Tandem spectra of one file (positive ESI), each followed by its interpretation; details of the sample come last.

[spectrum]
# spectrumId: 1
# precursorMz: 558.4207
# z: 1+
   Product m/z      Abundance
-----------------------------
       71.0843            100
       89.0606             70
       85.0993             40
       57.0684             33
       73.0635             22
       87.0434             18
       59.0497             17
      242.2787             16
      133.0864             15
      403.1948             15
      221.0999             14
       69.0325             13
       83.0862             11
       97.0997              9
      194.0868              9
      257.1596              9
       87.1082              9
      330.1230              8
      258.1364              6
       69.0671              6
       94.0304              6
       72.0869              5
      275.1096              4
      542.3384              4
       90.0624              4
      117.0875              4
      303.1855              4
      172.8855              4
Ion C27H60NO10+, likely [M+NH4]+ of C27H56O10; structure open. Estimated probability 0.75. Retention 133 s.
Peaks:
  57.0684: C4H9+
  59.0497: C3H7O+
  69.0325: C4H5O+
  71.0843: C5H11+
  73.0635: C4H9O+
  83.0862: C6H11+
  85.0993: C6H13+
  87.0434: C4H7O2+
  89.0606: C4H9O2+
  97.0997: C7H13+
  133.0864: C6H13O3+
  221.0999: C9H17O6+
  275.1096: C12H19O7+
Ranked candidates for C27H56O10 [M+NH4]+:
  CCCCCCCCCOCCOCCOCCOCCOCCOCCOCCOCCOCCO: 48%
  CCCCCCCCCC(O)COCCOCCOCCOCCOCCOCCOCCOCCO: 4%
  something else: 48%

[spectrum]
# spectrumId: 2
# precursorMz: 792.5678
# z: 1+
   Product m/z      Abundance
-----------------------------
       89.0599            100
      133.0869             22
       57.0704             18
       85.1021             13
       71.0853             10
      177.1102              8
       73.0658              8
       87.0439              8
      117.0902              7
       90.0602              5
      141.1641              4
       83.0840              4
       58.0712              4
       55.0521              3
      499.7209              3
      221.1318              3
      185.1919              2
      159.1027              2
[M+NH4]+ of C38H78O15; a weak lead is CCCCCCCCCCOCCOCCOCCOCCOCCOCCOCCOCCOCCOCCOCCOCCOCCOCCO or something close to it. Class: Organooxygen compounds. Estimated probability 0.69. Retention 136 s.
Peaks:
  57.0704: C4H9+
  71.0853: C5H11+
  73.0658: C4H9O+
  83.0840: C6H11+
  85.1021: C6H13+
  87.0439: C4H7O2+
  89.0599: C4H9O2+
  117.0902: C6H13O2+
  133.0869: C6H13O3+
  141.1641: C10H21+
  177.1102: C8H17O4+
Ranked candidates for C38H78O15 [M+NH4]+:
  CCCCCCCCCCOCCOCCOCCOCCOCCOCCOCCOCCOCCOCCOCCOCCOCCOCCO: 69%
  something else: 31%

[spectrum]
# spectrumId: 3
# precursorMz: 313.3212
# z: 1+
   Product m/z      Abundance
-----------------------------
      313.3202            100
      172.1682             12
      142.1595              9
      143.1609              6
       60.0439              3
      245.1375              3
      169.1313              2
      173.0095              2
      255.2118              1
Ion formula probably C19H41N2O+. Estimated probability 0.71. Retention 136 s.
Peaks:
  60.0439: C2H6NO+
  142.1595: C9H20N+
  172.1682: C10H22NO+
  313.3202: precursor

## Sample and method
Sample origin: Antarctic bacteria
Acquired on: Agilent QTOF
This injection: treatment: sodium nitroprusside (SNP); medium: CGA
Title: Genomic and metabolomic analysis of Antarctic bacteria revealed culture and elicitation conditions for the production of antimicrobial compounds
